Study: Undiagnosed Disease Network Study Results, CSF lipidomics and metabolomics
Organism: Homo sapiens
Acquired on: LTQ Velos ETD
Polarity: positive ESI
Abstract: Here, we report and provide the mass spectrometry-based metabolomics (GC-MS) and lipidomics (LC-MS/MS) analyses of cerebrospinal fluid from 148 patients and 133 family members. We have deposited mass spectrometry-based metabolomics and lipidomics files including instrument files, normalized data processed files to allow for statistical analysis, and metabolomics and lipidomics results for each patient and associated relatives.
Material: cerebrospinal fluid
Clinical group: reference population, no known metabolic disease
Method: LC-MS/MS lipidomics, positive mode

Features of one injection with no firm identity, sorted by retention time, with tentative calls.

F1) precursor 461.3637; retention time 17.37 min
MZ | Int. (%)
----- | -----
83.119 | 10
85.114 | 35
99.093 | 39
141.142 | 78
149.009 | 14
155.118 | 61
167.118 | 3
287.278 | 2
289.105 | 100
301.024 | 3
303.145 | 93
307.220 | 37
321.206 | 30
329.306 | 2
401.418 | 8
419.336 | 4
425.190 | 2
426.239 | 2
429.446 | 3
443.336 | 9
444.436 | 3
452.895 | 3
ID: Ion formula C29H49O4+; adduct and structure open. This scan alone may not settle the call. Some main peaks are unassigned, so the spectrum may be mixed.

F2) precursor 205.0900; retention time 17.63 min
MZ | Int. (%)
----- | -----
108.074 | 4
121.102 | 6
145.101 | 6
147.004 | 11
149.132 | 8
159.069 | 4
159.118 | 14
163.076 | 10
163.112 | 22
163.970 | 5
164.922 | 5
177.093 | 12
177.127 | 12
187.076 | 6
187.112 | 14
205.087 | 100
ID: No confident formula. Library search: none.

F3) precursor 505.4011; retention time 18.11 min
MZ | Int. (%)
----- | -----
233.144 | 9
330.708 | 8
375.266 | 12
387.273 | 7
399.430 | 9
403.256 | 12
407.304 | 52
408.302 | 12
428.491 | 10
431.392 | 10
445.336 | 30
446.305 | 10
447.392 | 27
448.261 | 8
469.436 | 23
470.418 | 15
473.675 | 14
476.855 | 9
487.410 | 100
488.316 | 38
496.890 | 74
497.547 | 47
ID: Best ion formula, uncertain: C30H53N2O4+. This scan alone may not settle the call.

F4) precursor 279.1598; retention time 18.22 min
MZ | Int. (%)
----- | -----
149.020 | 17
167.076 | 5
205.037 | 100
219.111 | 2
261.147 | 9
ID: Best ion formula, uncertain: C16H23O4+. Some main peaks are unassigned, so the spectrum may be mixed.

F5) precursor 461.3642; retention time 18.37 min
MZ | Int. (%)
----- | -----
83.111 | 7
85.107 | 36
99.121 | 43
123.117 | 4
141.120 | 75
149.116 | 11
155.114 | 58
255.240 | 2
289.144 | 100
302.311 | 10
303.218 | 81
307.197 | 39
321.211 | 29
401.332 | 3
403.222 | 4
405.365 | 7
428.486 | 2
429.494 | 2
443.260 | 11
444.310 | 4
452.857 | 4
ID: Ion formula C29H49O4+; adduct and structure open. This scan alone may not settle the call. Some main peaks are unassigned, so the spectrum may be mixed.

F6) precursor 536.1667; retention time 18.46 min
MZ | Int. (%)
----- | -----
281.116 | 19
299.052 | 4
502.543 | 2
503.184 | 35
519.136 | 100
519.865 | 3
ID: Likely siloxane background ion. This scan alone may not settle the call.

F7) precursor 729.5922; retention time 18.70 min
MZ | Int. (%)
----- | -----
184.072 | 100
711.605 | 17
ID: Ion formula C41H82N2O6P+; adduct and structure open. This scan alone may not settle the call.

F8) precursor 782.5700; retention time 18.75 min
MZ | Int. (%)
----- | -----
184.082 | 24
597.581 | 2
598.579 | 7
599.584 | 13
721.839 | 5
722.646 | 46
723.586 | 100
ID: Best ion formula, uncertain: C44H81NO8P+. Some main peaks are unassigned, so the spectrum may be mixed.

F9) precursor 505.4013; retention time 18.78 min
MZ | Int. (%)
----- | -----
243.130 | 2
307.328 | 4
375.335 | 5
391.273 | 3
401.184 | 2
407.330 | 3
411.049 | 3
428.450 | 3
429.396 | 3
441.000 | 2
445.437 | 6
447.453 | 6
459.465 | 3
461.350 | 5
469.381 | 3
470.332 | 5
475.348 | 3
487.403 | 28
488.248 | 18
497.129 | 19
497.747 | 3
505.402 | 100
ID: Best ion formula, uncertain: C30H53N2O4+. This scan alone may not settle the call.

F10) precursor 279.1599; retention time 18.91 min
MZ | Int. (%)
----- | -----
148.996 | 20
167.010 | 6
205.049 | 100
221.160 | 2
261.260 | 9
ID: Ion formula C16H23O4+; adduct and structure open. This scan alone may not settle the call. Some main peaks are unassigned, so the spectrum may be mixed.

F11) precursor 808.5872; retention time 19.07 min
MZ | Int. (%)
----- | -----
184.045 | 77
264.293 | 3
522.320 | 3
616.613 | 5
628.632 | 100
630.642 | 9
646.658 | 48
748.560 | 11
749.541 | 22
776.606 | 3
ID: Ion formula C46H83NO8P+; adduct and structure open. This scan alone may not settle the call. Some main peaks are unassigned, so the spectrum may be mixed.

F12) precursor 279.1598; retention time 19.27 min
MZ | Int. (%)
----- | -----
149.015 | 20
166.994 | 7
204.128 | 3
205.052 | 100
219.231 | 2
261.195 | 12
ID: Ion formula C16H23O4+; adduct and structure open. This scan alone may not settle the call. Some main peaks are unassigned, so the spectrum may be mixed.

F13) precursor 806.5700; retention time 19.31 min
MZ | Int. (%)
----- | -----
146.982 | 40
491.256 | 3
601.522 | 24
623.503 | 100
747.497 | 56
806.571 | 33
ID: Likely the lipid PC 36:3 (C44H82NO8P, [M+Na]+).
Peak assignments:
146.982 = C2H5NaO4P+
747.497 = C41H73NaO8P+ (C3H9N lost)
806.571 = C44H82NNaO8P+ (precursor)

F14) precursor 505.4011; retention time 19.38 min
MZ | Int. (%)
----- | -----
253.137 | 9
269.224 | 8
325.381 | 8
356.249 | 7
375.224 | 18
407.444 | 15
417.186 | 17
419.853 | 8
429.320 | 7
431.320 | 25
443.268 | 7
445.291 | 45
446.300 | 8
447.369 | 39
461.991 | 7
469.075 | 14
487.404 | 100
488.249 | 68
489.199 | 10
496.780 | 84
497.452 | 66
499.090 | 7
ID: Best ion formula, uncertain: C30H53N2O4+. This scan alone may not settle the call.

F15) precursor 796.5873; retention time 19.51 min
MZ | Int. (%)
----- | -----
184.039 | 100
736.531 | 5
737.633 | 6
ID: Likely formula C45H82NO8P ([M+H]+, ion C45H83NO8P+).
Peak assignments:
184.039 = C11H6NO2+
736.531 = C42H75NO7P+ (C3H8O lost)
